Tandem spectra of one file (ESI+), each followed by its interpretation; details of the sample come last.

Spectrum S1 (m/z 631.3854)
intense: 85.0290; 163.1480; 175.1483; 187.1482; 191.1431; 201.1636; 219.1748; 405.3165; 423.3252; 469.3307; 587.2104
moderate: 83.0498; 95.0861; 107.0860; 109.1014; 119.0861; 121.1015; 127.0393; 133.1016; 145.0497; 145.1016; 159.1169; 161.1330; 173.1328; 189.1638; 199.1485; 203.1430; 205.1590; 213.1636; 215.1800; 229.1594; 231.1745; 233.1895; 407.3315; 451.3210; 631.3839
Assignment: Likely formula C36H54O9 ([M+H]+, ion C36H55O9+). (p = 0.75). tR 5.0 min.
Peak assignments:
  83.0498 C5H7O+
  85.0290 C4H5O2+
  95.0861 C7H11+
  107.0860 C8H11+
  109.1014 C8H13+
  119.0861 C9H11+
  121.1015 C9H13+
  127.0393 C6H7O3+
  133.1016 C10H13+
  145.0497 C6H9O4+
  145.1016 C11H13+
  159.1169 C12H15+
  161.1330 C12H17+
  163.1480 C12H19+
  173.1328 C13H17+
  175.1483 C13H19+
  187.1482 C14H19+
  189.1638 C14H21+
  191.1431 C13H19O+
  199.1485 C15H19+
  201.1636 C15H21+
  203.1430 C14H19O+
  205.1590 C14H21O+
  213.1636 C16H21+
  215.1800 C16H23+
  219.1748 C15H23O+
  229.1594 C16H21O+
  231.1745 C16H23O+
  233.1895 C16H25O+
  405.3165 C29H41O+
  407.3315 C29H43O+
  423.3252 C29H43O2+
  451.3210 C30H43O3+ (C6H12O6 lost)
  469.3307 C30H45O4+ (C6H10O5 lost)
  631.3839 C36H55O9+ precursor

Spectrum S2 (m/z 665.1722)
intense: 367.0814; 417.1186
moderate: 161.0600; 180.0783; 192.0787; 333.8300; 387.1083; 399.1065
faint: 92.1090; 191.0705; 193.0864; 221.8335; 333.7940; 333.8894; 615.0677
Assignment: Likely formula C30H32O17 ([M+H]+, ion C30H33O17+). A better scan would help confirm this. (p = 0.82). tR 5.0 min.
Peak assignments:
  161.0600 C10H9O2+
  191.0705 C11H11O3+
  192.0787 C11H12O3+•
  193.0864 C11H13O3+
  367.0814 C20H15O7+
  387.1083 C20H19O8+
  399.1065 C21H19O8+
  417.1186 C21H21O9+
Candidates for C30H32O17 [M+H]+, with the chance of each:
  11% CC1OC(OC2C(c3c(O)cc4oc(-c5ccc(O)cc5)cc(=O)c4c3O)OC(COC(=O)CC(=O)O)C(O)C2O)C(O)C(O)C1O (in silico)
  89% not listed

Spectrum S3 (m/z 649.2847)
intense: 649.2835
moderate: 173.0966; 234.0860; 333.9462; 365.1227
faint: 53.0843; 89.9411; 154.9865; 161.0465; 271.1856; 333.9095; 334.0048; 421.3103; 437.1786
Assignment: Ion formula probably C31H46NaO13+. A better scan would help confirm this. tR 5.7 min.

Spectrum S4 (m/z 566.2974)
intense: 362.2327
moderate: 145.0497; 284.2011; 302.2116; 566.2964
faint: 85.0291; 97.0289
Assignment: Fragments with one fitting formula: 97.0289 C5H5O2+. Tentative formulas, best first: C29H44NO10+ (100% of fragment height). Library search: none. tR 5.0 min.

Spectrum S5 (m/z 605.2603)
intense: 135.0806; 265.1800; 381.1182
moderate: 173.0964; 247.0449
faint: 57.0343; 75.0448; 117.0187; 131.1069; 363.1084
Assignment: Tentative formulas, best first: C31H41O12+ (86% of fragment height). The first would be C31H40O12 as [M+H]+. Under C31H41O12+: fragments: 381.1182 C18H21O9+, 363.1084 C18H19O8+, 265.1800 C16H25O3+, 247.0449 C9H11O8+, 173.0964 C12H13O+, 135.0806 C9H11O+, 131.1069 C7H15O2+, 117.0187 C4H5O4+, 75.0448 C3H7O2+, 57.0343 C3H5O+. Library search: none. tR 7.3 min.

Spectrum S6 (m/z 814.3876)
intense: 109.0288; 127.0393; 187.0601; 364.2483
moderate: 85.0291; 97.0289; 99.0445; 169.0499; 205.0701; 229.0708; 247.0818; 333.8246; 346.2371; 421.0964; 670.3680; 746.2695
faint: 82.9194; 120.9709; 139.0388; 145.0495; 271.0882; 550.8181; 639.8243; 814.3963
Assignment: Fragments with one fitting formula: 127.0393 C6H7O3+, 109.0288 C6H5O2+, 99.0445 C5H7O2+, 97.0289 C5H5O2+, 85.0291 C4H5O2+. No confident formula. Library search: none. tR 5.2 min.

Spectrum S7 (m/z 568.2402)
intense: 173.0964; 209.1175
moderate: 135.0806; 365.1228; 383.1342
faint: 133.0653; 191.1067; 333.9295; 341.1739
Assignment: Ion formula probably C27H38NO12+. A better scan would help confirm this. (p = 0.76). tR 5.6 min.
Peak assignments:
  133.0653 C9H9O+
  135.0806 C9H11O+
  173.0964 C12H13O+
  191.1067 C12H15O2+
  209.1175 C12H17O3+
  341.1739 C21H25O4+
  365.1228 C18H21O8+
  383.1342 C18H23O9+ (C9H15NO3 lost)

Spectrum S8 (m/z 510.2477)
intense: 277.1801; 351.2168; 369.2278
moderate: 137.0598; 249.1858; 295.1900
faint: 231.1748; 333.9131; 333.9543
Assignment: Tentative formulas, best first: C29H36NO7+ (80% of fragment height). The first would be C29H35NO7 as [M+H]+. Under C29H36NO7+: fragments: 351.2168 C20H31O5+, 295.1900 C17H27O4+, 277.1801 C17H25O3+, 249.1858 C16H25O2+, 231.1748 C16H23O+, 137.0598 C8H9O2+. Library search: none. tR 5.5 min.

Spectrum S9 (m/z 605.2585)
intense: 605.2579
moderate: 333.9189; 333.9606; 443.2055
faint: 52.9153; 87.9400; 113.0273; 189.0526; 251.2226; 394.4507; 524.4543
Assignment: Ion formula probably C29H42NaO12+. A better scan would help confirm this. tR 5.7 min.

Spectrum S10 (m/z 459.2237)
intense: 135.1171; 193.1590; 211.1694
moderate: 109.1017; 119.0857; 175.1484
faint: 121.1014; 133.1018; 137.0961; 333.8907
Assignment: [M+H]+ of C22H34O10; a weak lead is CC1=CC(=O)CC(C)(C)C1CCC(C)OC1OC(COC(=O)CC(=O)O)C(O)C(O)C1O or something close to it. (p = 0.70). tR 5.2 min.
Peak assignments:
  109.1017 C8H13+
  119.0857 C9H11+
  121.1014 C9H13+
  133.1018 C10H13+
  135.1171 C10H15+
  137.0961 C9H13O+
  175.1484 C13H19+
  193.1590 C13H21O+
  211.1694 C13H23O2+
Candidates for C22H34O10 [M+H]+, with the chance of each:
  70% CC1=CC(=O)CC(C)(C)C1CCC(C)OC1OC(COC(=O)CC(=O)O)C(O)C(O)C1O
  30% not listed

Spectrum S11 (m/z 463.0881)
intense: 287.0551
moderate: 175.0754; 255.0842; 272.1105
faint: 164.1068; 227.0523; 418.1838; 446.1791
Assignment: Ion formula probably C21H19O12+. Likely class: Flavonoids. (p = 0.63). tR 4.8 min.
Peak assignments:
  175.0754 C11H11O2+
  287.0551 C15H11O6+ (C6H8O6 lost)
Candidates, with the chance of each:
  30% Scutellarein-7-glucuronide, O=C(O)C1OC(Oc2cc3oc(-c4ccc(O)cc4)cc(=O)c3c(O)c2O)C(O)C(O)C1O as [M+H]+
  4% O=C(O)C1OC(Oc2cc3c(O)cc(O)cc3[o+]c2-c2ccc(O)c(O)c2)C(O)C(O)C1O as [M]+
  66% not listed

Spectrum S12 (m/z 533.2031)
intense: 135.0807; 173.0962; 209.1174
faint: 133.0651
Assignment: Ion formula probably C27H33O11+. A better scan would help confirm this. (p = 0.73). tR 5.6 min.
Peak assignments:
  133.0651 C9H9O+
  135.0807 C9H11O+
  173.0962 C12H13O+
  209.1174 C12H17O3+

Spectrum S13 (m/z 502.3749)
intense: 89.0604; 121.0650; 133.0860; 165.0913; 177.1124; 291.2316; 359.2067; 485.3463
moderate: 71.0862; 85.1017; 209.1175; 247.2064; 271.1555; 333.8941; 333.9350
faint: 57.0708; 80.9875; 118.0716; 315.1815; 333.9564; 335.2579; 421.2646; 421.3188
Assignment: [M+NH4]+ of C27H48O7; a weak lead is CCCCCCCCCc1ccc(OCCOCCOCCOCCOCCOCCO)cc1 or something close to it. (p = 0.51). tR 7.3 min.
Peak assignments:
  57.0708 C4H9+
  71.0862 C5H11+
  85.1017 C6H13+
  121.0650 C8H9O+
  165.0913 C10H13O2+
  209.1175 C12H17O3+
  247.2064 C17H27O+
  271.1555 C14H23O5+
  315.1815 C16H27O6+ (C11H25NO lost)
  359.2067 C18H31O7+ (C9H21N lost)
  485.3463 C27H49O7+ (NH3 lost)
Candidates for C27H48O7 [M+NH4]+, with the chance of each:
  21% CCCCCCC(C)(C)c1ccc(OCCOCCOCCOCCOCCOCCO)cc1
  14% CCCCCCCCCc1ccc(OCCOCCOCCOCCOCCOCCO)cc1
  65% not listed

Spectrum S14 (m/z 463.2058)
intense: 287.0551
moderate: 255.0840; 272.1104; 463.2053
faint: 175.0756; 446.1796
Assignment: No confident formula. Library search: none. tR 4.8 min.

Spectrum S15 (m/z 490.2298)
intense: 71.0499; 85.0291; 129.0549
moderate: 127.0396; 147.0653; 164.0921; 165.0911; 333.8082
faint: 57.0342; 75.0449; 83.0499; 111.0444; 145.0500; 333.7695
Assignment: [M+NH4]+ of C22H32O11; a weak lead is Eugenol rutinoside, C=CCc1ccc(OC2OC(COC3OC(C)C(O)C(O)C3O)C(O)C(O)C2O)c(OC)c1 or something close to it. (p = 0.52). tR 4.8 min.
Peak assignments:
  57.0342 C3H5O+
  71.0499 C4H7O+
  75.0449 C3H7O2+
  83.0499 C5H7O+
  85.0291 C4H5O2+
  111.0444 C6H7O2+
  127.0396 C6H7O3+
  129.0549 C6H9O3+
  145.0500 C6H9O4+
  147.0653 C6H11O4+
  164.0921 C6H14NO4+
  165.0911 C10H13O2+
Candidates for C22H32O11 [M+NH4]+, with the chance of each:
  35% Eugenol rutinoside, C=CCc1ccc(OC2OC(COC3OC(C)C(O)C(O)C3O)C(O)C(O)C2O)c(OC)c1
  65% not listed

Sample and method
Species: Hibiscus sabdariffa
Instrument: Orbitrap Fusion
Material: stem
Setting: botanical garden, adult live plants
Title: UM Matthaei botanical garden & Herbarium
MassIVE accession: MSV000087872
